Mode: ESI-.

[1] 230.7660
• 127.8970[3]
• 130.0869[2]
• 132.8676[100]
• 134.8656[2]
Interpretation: Reads as inorganic or metal-containing ion. It comes off at 648 s. CE 77.

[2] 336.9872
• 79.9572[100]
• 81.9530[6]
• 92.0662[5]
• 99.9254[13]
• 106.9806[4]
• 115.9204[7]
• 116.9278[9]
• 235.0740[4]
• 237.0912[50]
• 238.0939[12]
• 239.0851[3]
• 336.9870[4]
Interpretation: Reads as inorganic or metal-containing ion. It comes off at 646 s. CE 77.

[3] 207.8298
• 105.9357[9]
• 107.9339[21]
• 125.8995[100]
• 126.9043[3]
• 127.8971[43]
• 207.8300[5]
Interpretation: Reads as inorganic or metal-containing ion. It comes off at 651 s. CE 77.

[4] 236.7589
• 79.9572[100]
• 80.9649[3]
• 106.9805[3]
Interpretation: Reads as inorganic or metal-containing ion. The spectrum may be mixed. It comes off at 649 s. CE 77.

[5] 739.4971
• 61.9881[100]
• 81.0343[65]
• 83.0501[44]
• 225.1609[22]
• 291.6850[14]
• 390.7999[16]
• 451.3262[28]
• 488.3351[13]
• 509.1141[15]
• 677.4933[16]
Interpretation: Unassigned. It comes off at 651 s. CE 77.

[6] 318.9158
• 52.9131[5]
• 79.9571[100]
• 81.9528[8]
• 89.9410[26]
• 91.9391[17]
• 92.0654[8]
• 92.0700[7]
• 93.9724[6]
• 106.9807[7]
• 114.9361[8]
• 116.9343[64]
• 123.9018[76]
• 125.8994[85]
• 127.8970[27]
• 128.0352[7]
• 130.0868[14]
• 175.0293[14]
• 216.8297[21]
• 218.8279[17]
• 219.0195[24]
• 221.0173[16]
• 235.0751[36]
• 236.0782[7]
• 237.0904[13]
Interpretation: Reads as inorganic or metal-containing ion. The spectrum may be mixed. It comes off at 649 s. CE 77.

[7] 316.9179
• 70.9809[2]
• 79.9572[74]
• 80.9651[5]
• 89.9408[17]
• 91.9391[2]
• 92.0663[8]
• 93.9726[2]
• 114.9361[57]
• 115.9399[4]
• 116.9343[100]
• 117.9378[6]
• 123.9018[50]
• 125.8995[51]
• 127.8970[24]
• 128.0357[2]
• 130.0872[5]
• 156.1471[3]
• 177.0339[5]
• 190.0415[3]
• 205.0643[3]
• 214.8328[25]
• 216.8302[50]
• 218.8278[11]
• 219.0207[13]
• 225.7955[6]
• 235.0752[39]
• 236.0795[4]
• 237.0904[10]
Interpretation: Reads as inorganic or metal-containing ion. The spectrum may be mixed. It comes off at 650 s. CE 77.

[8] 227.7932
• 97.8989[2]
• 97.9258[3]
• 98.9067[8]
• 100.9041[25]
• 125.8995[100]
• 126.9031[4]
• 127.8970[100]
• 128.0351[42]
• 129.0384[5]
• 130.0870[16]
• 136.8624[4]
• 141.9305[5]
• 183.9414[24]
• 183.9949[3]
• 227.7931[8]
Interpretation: No confident match or formula. The spectrum may be mixed. It comes off at 648 s. CE 77.

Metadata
Acquired on: Thermo Q Exactive Orbitrap
Run details: run type: pooled QC; method: MS/MS negative mode; material: Cultured cells; chromatography: HILIC; SeQuant ZIC-pHILIC (150 x 4.2 mm, 5 um)
Study: Chemoresistant Cancer Cell Lines are Characterized by Migratory, Amino Acid Metabolism, Protein Catabolism and IFN1 Signalling Perturbations
